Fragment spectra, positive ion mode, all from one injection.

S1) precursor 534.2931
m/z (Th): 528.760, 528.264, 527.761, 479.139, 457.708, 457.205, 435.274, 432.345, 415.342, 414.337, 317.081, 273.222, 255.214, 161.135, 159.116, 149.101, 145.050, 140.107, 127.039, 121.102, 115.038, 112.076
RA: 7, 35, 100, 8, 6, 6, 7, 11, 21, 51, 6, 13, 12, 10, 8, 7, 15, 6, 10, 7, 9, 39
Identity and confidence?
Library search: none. No formula scored well. Small ions: 159.116 C12H15+, 127.039 C6H7O3+, 121.102 C9H13+. RT = 2.3 min

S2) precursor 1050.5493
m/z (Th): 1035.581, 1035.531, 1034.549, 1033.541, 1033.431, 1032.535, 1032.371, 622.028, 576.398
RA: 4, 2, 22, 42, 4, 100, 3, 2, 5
ion: -, -, -, -, -, C50H82NO21+ loss of H2O, -, -, -
What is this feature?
Tentative composition C50H84NO22+. Another ion of the same compound would help confirm this. RT = 2.3 min

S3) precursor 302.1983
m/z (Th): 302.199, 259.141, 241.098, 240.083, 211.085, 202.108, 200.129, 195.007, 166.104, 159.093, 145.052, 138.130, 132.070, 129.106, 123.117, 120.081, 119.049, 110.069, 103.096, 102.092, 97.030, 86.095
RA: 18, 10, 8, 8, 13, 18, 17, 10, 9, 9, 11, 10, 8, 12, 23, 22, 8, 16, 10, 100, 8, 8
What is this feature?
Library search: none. No formula scored well. Small ions: 123.117 C9H15+, 102.092 C5H12NO+. RT = 0.7 min

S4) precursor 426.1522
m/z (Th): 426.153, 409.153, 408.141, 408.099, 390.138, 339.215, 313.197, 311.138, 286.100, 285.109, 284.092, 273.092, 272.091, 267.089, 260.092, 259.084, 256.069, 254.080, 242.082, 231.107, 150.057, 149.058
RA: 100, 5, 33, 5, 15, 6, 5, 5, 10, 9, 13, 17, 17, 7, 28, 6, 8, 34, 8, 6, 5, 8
ion: precursor, C23H23NO6+•, -, -, -, -, -, -, C20H14O2+•, -, C16H14NO4+ loss of C7H10O3, C19H13O2+ loss of C4H11NO5, C15H14NO4+ loss of C8H10O3, C16H13NO3+•, C14H14NO4+ loss of C9H10O3, C14H13NO4+•, -, C12H14O6+•, C14H12NO3+ loss of C9H12O4, -, -, -
Which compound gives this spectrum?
Tentative composition C23H24NO7+. RT = 1.2 min

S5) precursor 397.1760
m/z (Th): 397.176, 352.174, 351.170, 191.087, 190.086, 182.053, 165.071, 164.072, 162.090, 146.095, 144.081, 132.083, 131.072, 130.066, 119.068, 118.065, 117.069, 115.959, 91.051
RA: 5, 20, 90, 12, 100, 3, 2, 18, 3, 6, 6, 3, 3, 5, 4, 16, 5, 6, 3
ion: precursor, -, C21H23N2O3+ loss of CH2O2, -, C11H12NO2+, -, -, -, -, C10H12N+, C10H10N+, -, -, C9H8N+, -, C8H8N+, C9H9+, -, -
What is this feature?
[M+H]+ of C22H24N2O5; a weak lead is Benazeprilat, O=C(O)CN1C(=O)C(NC(CCc2ccccc2)C(=O)O)CCc2ccccc21 or something close to it. Class: Carboxylic acids and derivatives. RT = 2.3 min.
Structure candidates for C22H24N2O5 [M+H]+, most likely first: Benazeprilat, O=C(O)CN1C(=O)C(NC(CCc2ccccc2)C(=O)O)CCc2ccccc21 (0.59); other (0.41)

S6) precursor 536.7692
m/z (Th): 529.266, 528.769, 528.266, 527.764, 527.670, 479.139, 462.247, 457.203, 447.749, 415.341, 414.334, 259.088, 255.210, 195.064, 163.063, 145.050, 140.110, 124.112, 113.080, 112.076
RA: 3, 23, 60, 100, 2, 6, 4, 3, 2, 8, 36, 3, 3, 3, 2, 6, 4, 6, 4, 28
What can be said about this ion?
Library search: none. No formula scored well. Small ions: 124.112 C8H14N+, 112.076 C6H10NO+. RT = 2.3 min

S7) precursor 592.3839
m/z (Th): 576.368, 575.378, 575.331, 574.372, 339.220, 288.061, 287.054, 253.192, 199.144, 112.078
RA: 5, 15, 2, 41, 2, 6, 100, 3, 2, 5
ion: -, -, -, C33H52NO7+ loss of H2O, -, -, C15H11O6+, -, -, -
Which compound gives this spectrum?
Tentative composition C33H54NO8+. Class: Steroids and steroid derivatives. RT = 2.1 min.
Structure candidates for C33H53NO8 [M+H]+, most likely first: Edpetiline, CC1CCC2N(C1)CC1C3CC4C(CC(=O)C5CC(OC6OC(CO)C(O)C(O)C6O)CCC54C)C3CCC1C2(C)O (0.11); CC1CNC2C(C)C3C(CC4C5CC=C6CC(OC7OC(CO)C(O)C(O)C7O)CCC6(C)C5CCC43C)OC2(O)C1 (in silico) (0.10); other (0.79)

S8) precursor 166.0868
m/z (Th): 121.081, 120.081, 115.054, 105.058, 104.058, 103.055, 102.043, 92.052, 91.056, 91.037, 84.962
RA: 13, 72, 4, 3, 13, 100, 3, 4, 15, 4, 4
ion: -, C8H10N+ loss of CH2O2, -, -, -, C8H7+ loss of CH5NO2, -, -, -, -, -
What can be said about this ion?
C9H12NO2+; most likely C9H11NO2 as [M+H]+. No structure assigned. This scan alone may not settle the call. RT = 0.7 min.
Structure candidates for C9H11NO2 [M+H]+, most likely first: Phenylalanine, NC(Cc1ccccc1)C(=O)O (0.26); other (0.74)

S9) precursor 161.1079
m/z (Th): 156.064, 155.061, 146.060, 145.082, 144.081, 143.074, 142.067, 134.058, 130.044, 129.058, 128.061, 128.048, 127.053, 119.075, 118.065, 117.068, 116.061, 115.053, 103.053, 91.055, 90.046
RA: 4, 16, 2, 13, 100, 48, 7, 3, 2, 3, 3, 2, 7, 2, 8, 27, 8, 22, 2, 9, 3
ion: -, -, -, -, C10H10N+ loss of NH3, C10H9N+•, -, -, -, -, -, -, -, -, C8H8N+ loss of C2H5N, -, -, -, -, C7H7+ loss of C3H6N2, -
Best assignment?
[M+H]+ of C10H12N2, probably Tryptamine, NCCc1c[nH]c2ccccc12. Class: Indoles and derivatives. RT = 0.9 min.
Structure candidates for C10H12N2 [M+H]+, most likely first: Tryptamine, NCCc1c[nH]c2ccccc12 (0.83); other (0.17)

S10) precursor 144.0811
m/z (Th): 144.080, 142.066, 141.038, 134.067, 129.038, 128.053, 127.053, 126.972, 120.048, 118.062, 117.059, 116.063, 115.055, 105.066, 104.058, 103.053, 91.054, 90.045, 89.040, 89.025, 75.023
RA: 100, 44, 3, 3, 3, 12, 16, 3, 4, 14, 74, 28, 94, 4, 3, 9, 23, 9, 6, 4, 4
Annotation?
Tentative composition C10H10N+. This scan alone may not settle the call. RT = 0.8 min

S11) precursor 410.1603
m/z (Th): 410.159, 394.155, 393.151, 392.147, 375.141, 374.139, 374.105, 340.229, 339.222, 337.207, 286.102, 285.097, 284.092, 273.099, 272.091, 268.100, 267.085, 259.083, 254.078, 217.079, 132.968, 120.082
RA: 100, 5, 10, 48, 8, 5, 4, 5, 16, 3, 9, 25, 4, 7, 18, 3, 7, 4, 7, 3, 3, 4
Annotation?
The ion is C23H24NO6+. This scan alone may not settle the call. RT = 2.2 min

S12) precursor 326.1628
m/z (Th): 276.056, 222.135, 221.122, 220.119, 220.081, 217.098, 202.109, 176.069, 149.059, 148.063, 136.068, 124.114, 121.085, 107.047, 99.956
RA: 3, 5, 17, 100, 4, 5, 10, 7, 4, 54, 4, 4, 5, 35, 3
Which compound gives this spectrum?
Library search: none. Ranked ion formulas (unconfirmed): C16H25ClN3O2+ (score 0.18, explains 57%). RT = 0.8 min

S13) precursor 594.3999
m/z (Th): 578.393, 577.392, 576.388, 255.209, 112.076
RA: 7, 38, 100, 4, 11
ion: -, -, C33H54NO7+ loss of H2O, -, C6H10NO+
Best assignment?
Tentative composition C33H56NO8+. Class: Steroids and steroid derivatives. RT = 2.3 min

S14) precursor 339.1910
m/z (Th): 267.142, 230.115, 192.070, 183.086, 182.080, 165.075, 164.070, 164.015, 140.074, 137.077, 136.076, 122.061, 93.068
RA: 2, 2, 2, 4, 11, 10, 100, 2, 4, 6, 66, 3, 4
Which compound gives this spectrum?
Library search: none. Ranked ion formulas (unconfirmed): C17H27N2O5+ (score 0.27, explains 56%). Small ions: 136.076 C8H10NO+. RT = 2.5 min

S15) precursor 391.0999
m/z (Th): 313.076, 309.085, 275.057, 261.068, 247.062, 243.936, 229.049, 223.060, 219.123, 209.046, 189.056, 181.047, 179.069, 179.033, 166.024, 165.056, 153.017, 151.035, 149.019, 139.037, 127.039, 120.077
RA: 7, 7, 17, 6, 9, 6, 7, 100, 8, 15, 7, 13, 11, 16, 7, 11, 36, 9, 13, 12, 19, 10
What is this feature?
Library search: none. No formula scored well. Small ions: 166.024 C6H4N3O3+, 127.039 C6H7O3+. RT = 0.9 min

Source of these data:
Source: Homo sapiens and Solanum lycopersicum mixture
Acquired on: maXis
Run details: extract: 70/30 methanol/water, SPE Oasis HLB; material: mixture of human serum (NIST SRM 1950), human fecal extracts and tomato seedling extract; serum percent: 0
Project: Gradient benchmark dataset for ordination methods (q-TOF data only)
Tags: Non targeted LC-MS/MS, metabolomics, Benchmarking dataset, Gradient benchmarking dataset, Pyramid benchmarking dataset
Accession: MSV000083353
